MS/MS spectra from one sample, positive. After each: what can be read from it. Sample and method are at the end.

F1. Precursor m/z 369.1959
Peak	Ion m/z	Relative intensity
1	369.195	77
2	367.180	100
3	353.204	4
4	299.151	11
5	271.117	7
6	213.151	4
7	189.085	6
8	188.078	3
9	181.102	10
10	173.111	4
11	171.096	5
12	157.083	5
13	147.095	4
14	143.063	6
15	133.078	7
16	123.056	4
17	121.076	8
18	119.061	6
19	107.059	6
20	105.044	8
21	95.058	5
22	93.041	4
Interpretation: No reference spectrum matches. Formula: undetermined. Low-mass fragments fit 119.061 C7H7N2+. It comes off at 5.4 min.

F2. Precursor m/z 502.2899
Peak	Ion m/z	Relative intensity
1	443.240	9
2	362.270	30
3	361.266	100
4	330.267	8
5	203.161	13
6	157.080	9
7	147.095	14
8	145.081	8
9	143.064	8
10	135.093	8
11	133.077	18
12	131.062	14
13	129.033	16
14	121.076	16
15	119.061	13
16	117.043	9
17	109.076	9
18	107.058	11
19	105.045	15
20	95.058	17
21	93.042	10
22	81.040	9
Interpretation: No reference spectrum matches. Formula: undetermined. Low-mass fragments fit 109.076 C6H9N2+, 105.045 C6H5N2+. It comes off at 5.0 min.

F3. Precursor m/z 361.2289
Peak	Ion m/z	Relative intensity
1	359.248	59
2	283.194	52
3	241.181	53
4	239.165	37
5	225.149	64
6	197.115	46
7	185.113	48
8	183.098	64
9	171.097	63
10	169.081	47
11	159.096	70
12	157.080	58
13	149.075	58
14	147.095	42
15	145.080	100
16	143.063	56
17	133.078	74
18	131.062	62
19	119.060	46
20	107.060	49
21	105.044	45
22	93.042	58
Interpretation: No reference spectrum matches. Formula: undetermined. Low-mass fragments fit 119.060 C7H7N2+. It comes off at 5.0 min.

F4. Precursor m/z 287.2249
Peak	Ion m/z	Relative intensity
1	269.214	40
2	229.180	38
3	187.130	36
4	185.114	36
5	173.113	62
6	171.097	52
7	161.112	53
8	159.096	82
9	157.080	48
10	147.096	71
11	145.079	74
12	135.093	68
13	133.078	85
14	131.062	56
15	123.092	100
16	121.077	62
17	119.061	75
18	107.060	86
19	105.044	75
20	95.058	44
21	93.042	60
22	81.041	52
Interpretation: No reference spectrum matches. Formula: undetermined. Precursor loses H2O to 269.214. It comes off at 5.1 min.

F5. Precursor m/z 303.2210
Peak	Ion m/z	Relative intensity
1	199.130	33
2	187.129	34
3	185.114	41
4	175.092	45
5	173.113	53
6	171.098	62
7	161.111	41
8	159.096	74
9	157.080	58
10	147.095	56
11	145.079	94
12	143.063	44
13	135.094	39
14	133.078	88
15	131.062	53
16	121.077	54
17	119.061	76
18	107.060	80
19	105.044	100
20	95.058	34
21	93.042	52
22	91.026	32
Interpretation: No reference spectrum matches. Formula: undetermined. It comes off at 5.1 min.

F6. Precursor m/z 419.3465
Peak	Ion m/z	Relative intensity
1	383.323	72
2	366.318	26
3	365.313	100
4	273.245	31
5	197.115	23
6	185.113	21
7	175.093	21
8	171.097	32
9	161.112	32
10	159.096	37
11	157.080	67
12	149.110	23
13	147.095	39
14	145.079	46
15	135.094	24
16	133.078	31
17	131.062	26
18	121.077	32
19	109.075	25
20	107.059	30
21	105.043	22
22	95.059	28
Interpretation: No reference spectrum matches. Formula: undetermined. Precursor loses 3 H2O to 365.313. It comes off at 5.9 min.

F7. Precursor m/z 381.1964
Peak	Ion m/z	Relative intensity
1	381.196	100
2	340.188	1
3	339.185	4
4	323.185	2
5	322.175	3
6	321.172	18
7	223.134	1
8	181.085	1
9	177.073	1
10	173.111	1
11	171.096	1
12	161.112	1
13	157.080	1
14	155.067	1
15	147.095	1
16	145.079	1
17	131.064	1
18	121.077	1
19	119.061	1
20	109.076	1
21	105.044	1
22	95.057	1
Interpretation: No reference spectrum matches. Formula: undetermined. Precursor loses C2H2O to 339.185. Low-mass fragments fit 119.061 C7H7N2+. It comes off at 5.5 min.

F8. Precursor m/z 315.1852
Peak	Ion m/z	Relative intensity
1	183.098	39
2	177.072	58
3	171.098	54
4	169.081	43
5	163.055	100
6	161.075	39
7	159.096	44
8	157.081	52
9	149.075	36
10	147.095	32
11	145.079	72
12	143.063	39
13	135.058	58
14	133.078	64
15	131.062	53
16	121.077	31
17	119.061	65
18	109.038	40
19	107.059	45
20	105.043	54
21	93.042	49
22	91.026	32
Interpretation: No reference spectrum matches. Formula: undetermined. It comes off at 5.2 min.

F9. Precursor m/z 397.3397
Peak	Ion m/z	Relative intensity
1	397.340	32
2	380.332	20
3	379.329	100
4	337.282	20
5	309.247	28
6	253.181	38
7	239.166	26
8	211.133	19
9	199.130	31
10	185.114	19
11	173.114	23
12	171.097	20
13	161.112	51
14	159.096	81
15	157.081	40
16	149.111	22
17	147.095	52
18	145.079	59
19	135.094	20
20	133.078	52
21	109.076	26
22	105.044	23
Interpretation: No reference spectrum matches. Formula: undetermined. Precursor loses H2O to 379.329. Low-mass fragments fit 109.076 C6H9N2+. It comes off at 5.5 min.

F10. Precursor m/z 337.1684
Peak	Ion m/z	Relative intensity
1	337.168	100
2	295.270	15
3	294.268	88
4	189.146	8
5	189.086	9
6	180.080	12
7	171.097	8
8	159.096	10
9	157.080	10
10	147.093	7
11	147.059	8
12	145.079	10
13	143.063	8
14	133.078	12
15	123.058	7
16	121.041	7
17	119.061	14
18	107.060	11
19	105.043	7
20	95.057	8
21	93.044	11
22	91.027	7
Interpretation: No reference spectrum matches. Formula: undetermined. Low-mass fragments fit 119.061 C7H7N2+, 107.060 C6H7N2+. It comes off at 5.5 min.

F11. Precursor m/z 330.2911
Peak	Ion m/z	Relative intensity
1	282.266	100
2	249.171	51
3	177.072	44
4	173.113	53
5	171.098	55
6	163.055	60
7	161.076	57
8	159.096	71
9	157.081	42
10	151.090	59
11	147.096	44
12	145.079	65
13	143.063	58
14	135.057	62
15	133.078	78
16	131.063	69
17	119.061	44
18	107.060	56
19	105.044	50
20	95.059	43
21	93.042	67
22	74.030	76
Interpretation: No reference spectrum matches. Formula: undetermined. Low-mass fragments fit 107.060 C6H7N2+. It comes off at 5.2 min.

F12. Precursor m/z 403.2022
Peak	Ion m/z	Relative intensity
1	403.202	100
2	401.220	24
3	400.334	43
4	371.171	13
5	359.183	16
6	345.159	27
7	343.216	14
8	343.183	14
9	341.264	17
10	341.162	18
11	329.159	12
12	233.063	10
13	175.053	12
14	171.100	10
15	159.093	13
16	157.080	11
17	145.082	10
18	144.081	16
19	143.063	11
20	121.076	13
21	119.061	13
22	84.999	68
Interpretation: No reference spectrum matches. Formula: undetermined. Low-mass fragments fit 144.081 C10H10N+. It comes off at 6.0 min.

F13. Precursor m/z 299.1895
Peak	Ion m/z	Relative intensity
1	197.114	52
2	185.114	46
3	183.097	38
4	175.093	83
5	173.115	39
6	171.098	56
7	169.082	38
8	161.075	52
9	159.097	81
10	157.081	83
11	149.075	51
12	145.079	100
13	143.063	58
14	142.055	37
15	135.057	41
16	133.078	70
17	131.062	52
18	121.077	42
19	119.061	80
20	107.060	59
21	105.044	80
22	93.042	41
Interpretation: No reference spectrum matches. Formula: undetermined. Low-mass fragments fit 107.060 C6H7N2+. It comes off at 5.1 min.

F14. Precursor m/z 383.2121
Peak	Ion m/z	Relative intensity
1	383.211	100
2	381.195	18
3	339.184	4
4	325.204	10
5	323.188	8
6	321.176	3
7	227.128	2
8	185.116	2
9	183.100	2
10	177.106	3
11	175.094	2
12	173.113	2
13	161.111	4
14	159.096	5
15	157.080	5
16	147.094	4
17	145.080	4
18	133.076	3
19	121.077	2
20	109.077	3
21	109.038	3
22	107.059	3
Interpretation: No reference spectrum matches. Formula: undetermined. Low-mass fragments fit 109.077 C6H9N2+. It comes off at 5.4 min.

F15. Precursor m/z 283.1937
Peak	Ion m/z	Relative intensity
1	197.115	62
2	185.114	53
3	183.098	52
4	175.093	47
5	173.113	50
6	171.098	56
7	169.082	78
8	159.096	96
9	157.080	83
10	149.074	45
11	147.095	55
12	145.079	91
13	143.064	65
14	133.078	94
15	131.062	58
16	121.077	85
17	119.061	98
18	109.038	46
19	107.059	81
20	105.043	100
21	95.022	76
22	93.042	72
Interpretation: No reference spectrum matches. Formula: undetermined. Low-mass fragments fit 119.061 C7H7N2+. It comes off at 5.0 min.

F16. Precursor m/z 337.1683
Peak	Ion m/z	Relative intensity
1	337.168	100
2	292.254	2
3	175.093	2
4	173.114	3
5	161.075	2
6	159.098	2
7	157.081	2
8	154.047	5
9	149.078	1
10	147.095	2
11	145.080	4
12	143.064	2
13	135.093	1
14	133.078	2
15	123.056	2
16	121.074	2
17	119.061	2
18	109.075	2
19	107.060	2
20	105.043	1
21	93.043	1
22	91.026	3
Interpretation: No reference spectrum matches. Formula: undetermined. Low-mass fragments fit 107.060 C6H7N2+. It comes off at 5.2 min.

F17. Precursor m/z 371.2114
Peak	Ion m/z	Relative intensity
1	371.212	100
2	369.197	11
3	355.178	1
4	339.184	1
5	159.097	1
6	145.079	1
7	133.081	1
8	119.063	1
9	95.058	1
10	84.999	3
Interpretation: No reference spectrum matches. Tentative formulas, best first: C16H37O5P2+ (39% of fragment height). It comes off at 5.1 min.

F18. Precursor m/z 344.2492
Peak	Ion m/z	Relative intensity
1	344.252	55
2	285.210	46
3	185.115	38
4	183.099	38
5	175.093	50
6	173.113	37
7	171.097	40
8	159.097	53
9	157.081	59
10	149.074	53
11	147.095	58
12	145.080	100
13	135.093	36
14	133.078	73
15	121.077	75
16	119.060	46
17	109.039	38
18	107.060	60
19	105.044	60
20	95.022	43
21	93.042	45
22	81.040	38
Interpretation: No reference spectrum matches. Formula: undetermined. Low-mass fragments fit 119.060 C7H7N2+, 109.039 C5H5N2O+. It comes off at 5.7 min.

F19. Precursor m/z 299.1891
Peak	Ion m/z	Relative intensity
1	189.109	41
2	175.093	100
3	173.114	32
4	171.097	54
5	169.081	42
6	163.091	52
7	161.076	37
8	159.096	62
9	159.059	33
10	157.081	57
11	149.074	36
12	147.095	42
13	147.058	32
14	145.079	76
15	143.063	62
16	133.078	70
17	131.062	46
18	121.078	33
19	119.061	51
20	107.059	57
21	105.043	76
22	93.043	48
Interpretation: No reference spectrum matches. Formula: undetermined. It comes off at 5.9 min.

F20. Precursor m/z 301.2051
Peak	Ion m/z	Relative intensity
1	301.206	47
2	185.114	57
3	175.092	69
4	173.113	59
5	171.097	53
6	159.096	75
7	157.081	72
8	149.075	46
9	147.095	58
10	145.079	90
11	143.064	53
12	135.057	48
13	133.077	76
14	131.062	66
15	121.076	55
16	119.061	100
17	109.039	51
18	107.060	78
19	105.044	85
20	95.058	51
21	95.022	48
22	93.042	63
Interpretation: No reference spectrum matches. Formula: undetermined. It comes off at 5.4 min.

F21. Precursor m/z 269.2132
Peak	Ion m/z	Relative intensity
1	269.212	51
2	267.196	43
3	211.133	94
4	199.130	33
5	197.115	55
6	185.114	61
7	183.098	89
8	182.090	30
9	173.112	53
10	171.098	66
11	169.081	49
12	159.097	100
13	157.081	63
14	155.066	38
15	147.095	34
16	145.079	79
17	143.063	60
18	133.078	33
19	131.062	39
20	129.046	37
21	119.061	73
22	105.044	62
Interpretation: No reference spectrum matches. Formula: undetermined. It comes off at 6.0 min.

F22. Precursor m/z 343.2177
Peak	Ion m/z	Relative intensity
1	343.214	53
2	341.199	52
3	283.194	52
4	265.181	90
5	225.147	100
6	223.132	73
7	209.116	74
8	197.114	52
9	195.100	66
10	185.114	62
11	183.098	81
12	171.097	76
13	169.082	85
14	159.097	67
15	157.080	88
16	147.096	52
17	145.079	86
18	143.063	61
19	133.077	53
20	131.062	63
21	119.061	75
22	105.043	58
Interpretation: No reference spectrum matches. Formula: undetermined. Low-mass fragments fit 119.061 C7H7N2+. It comes off at 5.4 min.

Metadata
Species: Sarcophyton glaucum
MS platform: maXis
Preparation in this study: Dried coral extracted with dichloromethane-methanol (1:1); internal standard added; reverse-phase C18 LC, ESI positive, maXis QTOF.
Latitude and longitude as deposited: 7.83 N, 134.52 E
Method: C18 reverse phase, ESI positive, maXis
Genotype: clade D
Extract: dichloromethane-methanol (1:1)
Material: soft coral tissue, dried
Data set: Sarcophyton coral samples from Palau
Accession: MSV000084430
